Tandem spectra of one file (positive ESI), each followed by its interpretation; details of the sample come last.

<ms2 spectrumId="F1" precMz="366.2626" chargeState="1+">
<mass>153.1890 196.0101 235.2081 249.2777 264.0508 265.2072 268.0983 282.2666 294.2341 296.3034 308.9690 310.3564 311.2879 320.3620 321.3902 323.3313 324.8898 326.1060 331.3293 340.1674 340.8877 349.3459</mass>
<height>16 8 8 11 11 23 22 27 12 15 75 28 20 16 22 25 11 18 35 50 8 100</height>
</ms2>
Best ion formula, uncertain: C21H36NO4+. Much of the strong signal is not assigned to this ion. Eluted at 86.8 min.

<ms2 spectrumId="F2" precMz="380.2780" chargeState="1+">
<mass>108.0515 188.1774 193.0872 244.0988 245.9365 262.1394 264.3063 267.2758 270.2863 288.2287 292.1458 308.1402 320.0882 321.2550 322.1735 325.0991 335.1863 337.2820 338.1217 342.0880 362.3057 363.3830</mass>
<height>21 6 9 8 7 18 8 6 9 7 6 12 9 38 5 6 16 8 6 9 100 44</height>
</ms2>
Best ion formula, uncertain: C22H38NO4+. This scan alone may not settle the call. Much of the strong signal is not assigned to this ion. Eluted at 87.4 min.

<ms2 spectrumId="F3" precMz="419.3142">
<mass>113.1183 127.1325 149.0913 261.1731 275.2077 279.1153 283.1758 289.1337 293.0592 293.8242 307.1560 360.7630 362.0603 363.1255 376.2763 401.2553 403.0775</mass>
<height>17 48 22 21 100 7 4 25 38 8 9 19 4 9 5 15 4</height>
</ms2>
Best ion formula, uncertain: C26H43O4+. This scan alone may not settle the call. Much of the strong signal is not assigned to this ion. Eluted at 86.5 min.

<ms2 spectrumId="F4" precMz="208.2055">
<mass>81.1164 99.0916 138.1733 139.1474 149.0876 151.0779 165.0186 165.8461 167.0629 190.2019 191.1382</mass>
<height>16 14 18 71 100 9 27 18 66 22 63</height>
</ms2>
Best ion formula, uncertain: C14H26N+. Much of the strong signal is not assigned to this ion. Eluted at 86.3 min.

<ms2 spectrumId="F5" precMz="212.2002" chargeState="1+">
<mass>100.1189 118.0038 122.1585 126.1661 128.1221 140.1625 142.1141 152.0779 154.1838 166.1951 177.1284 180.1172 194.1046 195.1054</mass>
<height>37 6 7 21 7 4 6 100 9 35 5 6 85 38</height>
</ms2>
Best ion formula, uncertain: C13H26NO+. Much of the strong signal is not assigned to this ion. Eluted at 87.8 min.

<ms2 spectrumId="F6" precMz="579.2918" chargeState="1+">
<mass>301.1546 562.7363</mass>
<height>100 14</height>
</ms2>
Best ion formula, uncertain: C32H44NaO8+. This scan alone may not settle the call. Confidence 0.73. Eluted at 87.7 min.
Peak formulas, by exact mass: 301.1546 C20H22NaO+
Candidates for C32H44O8 [M+Na]+, with the chance of each: 33% Cucurbitacin E, CC(=O)OC(C)(C)C=CC(=O)C(C)(O)C1C(O)CC2(C)C3CC=C4C(C=C(O)C(=O)C4(C)C)C3(C)C(=O)CC12C; 67% other

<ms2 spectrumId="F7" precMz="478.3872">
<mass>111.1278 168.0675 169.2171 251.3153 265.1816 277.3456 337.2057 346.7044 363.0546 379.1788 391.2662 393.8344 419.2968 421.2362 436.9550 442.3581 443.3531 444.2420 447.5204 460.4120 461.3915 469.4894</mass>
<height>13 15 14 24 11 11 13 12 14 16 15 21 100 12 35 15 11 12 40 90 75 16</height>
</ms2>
Best ion formula, uncertain: C29H52NO4+. This scan alone may not settle the call. Much of the strong signal is not assigned to this ion. Eluted at 87.1 min.

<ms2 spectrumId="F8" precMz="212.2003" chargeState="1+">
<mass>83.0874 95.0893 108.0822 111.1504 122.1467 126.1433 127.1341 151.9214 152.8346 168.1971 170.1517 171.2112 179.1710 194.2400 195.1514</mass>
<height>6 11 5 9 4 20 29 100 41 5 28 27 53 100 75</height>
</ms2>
Best ion formula, uncertain: C13H26NO+. Much of the strong signal is not assigned to this ion. Eluted at 86.7 min.

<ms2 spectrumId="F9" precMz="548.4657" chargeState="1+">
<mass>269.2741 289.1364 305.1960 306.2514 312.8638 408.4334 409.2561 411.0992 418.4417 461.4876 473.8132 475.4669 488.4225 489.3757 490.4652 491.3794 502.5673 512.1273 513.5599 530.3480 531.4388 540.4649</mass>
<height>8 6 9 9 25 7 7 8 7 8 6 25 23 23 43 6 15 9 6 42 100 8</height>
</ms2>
Best ion formula, uncertain: C34H62NO4+. Eluted at 86.7 min.

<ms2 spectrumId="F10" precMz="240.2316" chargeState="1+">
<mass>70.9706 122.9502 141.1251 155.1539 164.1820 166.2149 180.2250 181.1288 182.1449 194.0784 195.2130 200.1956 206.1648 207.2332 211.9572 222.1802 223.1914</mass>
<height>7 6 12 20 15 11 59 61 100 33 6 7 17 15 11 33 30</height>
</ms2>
Best ion formula, uncertain: C15H30NO+. Much of the strong signal is not assigned to this ion. Eluted at 87.0 min.

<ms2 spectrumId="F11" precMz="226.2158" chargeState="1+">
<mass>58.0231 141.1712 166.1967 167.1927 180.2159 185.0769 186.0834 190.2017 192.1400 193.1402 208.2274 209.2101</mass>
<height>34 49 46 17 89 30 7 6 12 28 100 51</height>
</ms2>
Best ion formula, uncertain: C14H28NO+. Another ion of the same compound would help confirm this. Much of the strong signal is not assigned to this ion. Eluted at 87.2 min.

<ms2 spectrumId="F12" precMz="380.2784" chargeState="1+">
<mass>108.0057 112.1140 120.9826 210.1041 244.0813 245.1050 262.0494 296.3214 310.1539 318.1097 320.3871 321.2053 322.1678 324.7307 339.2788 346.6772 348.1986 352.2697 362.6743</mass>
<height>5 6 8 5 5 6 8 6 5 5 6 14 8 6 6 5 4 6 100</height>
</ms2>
Best ion formula, uncertain: C22H38NO4+. This scan alone may not settle the call. Much of the strong signal is not assigned to this ion. Eluted at 86.3 min.

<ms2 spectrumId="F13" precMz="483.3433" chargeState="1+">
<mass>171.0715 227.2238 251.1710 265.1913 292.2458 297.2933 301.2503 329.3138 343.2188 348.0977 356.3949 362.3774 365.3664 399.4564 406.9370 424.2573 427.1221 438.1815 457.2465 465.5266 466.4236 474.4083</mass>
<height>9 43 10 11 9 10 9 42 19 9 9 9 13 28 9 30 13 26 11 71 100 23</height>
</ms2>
Best ion formula, uncertain: C29H48NaO4+. This scan alone may not settle the call. Eluted at 86.4 min.

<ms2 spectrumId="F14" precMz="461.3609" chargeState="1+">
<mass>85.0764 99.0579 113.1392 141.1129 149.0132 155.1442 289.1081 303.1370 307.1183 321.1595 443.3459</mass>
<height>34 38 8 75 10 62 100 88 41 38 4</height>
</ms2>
By mass alone: 141.1129 C6H13N4+, 85.0764 C4H9N2+. Eluted at 86.4 min.

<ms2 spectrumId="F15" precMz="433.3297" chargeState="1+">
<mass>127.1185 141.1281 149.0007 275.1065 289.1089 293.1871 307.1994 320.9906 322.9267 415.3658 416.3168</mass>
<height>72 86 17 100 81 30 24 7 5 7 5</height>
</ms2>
Best ion formula, uncertain: C27H45O4+. This scan alone may not settle the call. Much of the strong signal is not assigned to this ion. Eluted at 86.9 min.

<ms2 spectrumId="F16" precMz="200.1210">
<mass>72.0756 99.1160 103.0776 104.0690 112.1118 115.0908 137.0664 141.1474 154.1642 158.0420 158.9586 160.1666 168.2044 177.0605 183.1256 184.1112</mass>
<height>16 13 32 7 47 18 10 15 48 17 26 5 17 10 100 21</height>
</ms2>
By mass alone: 112.1118 C7H14N+, 99.1160 C7H15+. Eluted at 87.2 min.

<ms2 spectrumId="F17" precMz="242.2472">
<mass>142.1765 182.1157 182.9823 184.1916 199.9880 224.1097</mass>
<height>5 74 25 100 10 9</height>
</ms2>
Best ion formula, uncertain: C15H32NO+. This scan alone may not settle the call. Much of the strong signal is not assigned to this ion. Eluted at 86.8 min.

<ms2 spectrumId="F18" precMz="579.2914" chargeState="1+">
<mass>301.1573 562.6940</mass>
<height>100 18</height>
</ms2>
Best ion formula, uncertain: C32H44NaO8+. This scan alone may not settle the call. Confidence 0.72. Eluted at 86.6 min.

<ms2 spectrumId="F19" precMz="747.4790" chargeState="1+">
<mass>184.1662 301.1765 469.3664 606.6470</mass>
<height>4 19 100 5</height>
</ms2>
Formula candidates: C39H72O11P+ (score 0.13, explains 44%). Eluted at 86.5 min.

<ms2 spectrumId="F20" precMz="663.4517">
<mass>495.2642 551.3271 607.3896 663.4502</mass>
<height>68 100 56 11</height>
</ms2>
[M+H]+ of C42H63O4P; probably Tris(2,4-di-tert-butylphenyl)phosphate, CC(C)(C)c1ccc(OP(=O)(Oc2ccc(C(C)(C)C)cc2C(C)(C)C)Oc2ccc(C(C)(C)C)cc2C(C)(C)C)c(C(C)(C)C)c1 or a near isomer. Class: Organic phosphoric acids and derivatives. Confidence 0.75. Eluted at 86.9 min.
Peak formulas, by exact mass: 495.2642 C30H40O4P+; 551.3271 C34H48O4P+; 607.3896 C38H56O4P+ (C4H8 lost); 663.4502 C42H64O4P+ precursor
Candidates for C42H63O4P [M+H]+, with the chance of each: 43% Tris(2,4-di-tert-butylphenyl)phosphate, CC(C)(C)c1ccc(OP(=O)(Oc2ccc(C(C)(C)C)cc2C(C)(C)C)Oc2ccc(C(C)(C)C)cc2C(C)(C)C)c(C(C)(C)C)c1; 4% tris(3,5-ditert-butylphenyl) phosphate, CC(C)(C)c1cc(OP(=O)(Oc2cc(C(C)(C)C)cc(C(C)(C)C)c2)Oc2cc(C(C)(C)C)cc(C(C)(C)C)c2)cc(C(C)(C)C)c1; 53% other

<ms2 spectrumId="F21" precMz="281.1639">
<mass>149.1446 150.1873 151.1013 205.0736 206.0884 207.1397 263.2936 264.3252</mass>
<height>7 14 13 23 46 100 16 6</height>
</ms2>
Best ion formula, uncertain: C18H21N2O+. This scan alone may not settle the call. Much of the strong signal is not assigned to this ion. Eluted at 87.0 min.

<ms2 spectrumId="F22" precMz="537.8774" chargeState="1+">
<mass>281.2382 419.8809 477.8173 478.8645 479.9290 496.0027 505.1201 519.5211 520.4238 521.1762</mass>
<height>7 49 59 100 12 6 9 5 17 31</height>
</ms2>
Reads as inorganic or metal-containing ion. This scan alone may not settle the call. Confidence 0.78. Eluted at 87.2 min.

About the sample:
Organism or sample type: Homo sapiens
Mass spectrometer: LTQ Orbitrap Velos
Preparation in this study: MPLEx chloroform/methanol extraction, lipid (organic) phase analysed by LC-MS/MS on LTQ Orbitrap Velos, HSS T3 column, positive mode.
Treatment: mock infection
Time: 0 h
Material: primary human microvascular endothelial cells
Extract: MPLEx chloroform phase (lipids)
Method: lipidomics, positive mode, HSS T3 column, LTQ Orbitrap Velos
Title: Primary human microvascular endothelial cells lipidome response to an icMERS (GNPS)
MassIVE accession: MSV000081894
